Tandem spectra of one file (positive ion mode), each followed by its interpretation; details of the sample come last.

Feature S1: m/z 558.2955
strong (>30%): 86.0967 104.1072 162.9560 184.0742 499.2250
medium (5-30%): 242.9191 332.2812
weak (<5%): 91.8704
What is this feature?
Likely the lipid LPC 18:2 (C26H50NO7P, [M+K]+). (p = 0.81). Retention 357 s.
Assigned peaks: 86.0967 = C5H12N+ | 104.1072 = C5H14NO+ | 162.9560 = C2H5KO4P+ | 332.2812 = C18H38NO4+ | 499.2250 = C23H41KO7P+ loss of C3H9N

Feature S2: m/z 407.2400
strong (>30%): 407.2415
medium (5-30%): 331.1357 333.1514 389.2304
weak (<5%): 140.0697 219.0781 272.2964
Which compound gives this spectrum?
The ion is C21H36NaO6+. This scan alone may not settle the call. Retention 353 s.

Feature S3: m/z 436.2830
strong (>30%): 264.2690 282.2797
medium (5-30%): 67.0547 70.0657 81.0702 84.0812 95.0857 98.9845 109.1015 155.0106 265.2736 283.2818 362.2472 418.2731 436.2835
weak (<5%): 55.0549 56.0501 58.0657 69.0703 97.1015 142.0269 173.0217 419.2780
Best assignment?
A weak lead: LPE O-16:2, C21H42NO6P, [M+H]+. (p = 0.70). Retention 357 s.
Assigned peaks: 55.0549 = C4H7+ | 56.0501 = C3H6N+ | 67.0547 = C5H7+ | 69.0703 = C5H9+ | 70.0657 = C4H8N+ | 81.0702 = C6H9+ | 84.0812 = C5H10N+ | 95.0857 = C7H11+ | 98.9845 = H4O4P+ | 109.1015 = C8H13+ | 155.0106 = C3H8O5P+ | 264.2690 = C18H34N+ | 282.2797 = C18H36NO+ | 362.2472 = C18H37NO4P+ loss of C3H6O2 | 418.2731 = C21H41NO5P+ loss of H2O | 436.2835 = C21H43NO6P+ (precursor)

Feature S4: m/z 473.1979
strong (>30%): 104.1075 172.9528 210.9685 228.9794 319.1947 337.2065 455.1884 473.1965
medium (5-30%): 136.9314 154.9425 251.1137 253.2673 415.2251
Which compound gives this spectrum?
Losses from the precursor: H2O to 455.1884. By mass alone: 104.1075 C5H14NO+. Retention 354 s.

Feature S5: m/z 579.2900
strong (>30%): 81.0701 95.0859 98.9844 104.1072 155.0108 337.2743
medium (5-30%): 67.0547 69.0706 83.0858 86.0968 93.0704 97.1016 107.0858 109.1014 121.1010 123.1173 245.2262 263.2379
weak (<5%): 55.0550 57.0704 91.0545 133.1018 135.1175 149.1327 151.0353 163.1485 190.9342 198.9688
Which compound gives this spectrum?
A weak lead: LPI 18:2, C27H49O12P, [M+H-H2O]+. (p = 0.57). Retention 350 s.
Assigned peaks: 67.0547 = C5H7+ | 69.0706 = C5H9+ | 81.0701 = C6H9+ | 83.0858 = C6H11+ | 91.0545 = C7H7+ | 93.0704 = C7H9+ | 95.0859 = C7H11+ | 97.1016 = C7H13+ | 98.9844 = H4O4P+ | 107.0858 = C8H11+ | 109.1014 = C8H13+ | 121.1010 = C9H13+ | 123.1173 = C9H15+ | 133.1018 = C10H13+ | 155.0108 = C3H8O5P+ | 163.1485 = C12H19+ | 245.2262 = C18H29+ | 263.2379 = C18H31O+ | 337.2743 = C21H37O3+

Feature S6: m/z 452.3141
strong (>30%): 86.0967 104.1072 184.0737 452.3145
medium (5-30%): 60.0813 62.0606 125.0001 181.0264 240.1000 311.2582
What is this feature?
Ion C22H47NO6P+, likely [M+H]+ of C22H46NO6P; structure open. Class: Glycerophospholipids. (p = 0.98). Retention 347 s.
Assigned peaks: 60.0813 = C3H10N+ | 62.0606 = C2H8NO+ | 86.0967 = C5H12N+ | 104.1072 = C5H14NO+ | 125.0001 = C2H6O4P+ | 181.0264 = C5H10O5P+ | 184.0737 = C5H15NO4P+ | 240.1000 = C8H19NO5P+ | 311.2582 = C19H35O3+ | 452.3145 = C22H47NO6P+ (precursor)

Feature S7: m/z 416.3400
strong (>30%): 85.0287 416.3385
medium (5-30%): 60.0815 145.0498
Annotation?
By mass alone: 145.0498 C6H9O4+, 85.0287 C4H5O2+, 60.0815 C3H10N+. Retention 351 s.

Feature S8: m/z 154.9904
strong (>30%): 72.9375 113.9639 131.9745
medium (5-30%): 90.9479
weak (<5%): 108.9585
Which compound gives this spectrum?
Reads as inorganic or metal-containing ion. (p = 0.80). Retention 351 s.

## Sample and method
Source: Mus musculus
MS platform: Q Exactive
Preparation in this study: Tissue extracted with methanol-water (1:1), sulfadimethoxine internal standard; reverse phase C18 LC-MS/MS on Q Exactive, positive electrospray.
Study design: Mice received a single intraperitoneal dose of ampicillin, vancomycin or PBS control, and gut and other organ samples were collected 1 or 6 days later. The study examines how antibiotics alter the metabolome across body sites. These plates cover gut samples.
Extract: methanol-water (1:1)
Method: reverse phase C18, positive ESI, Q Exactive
Material: stomach
Dataset: ABX 3D Mouse Plates 1-16
Tags: 3DMouse
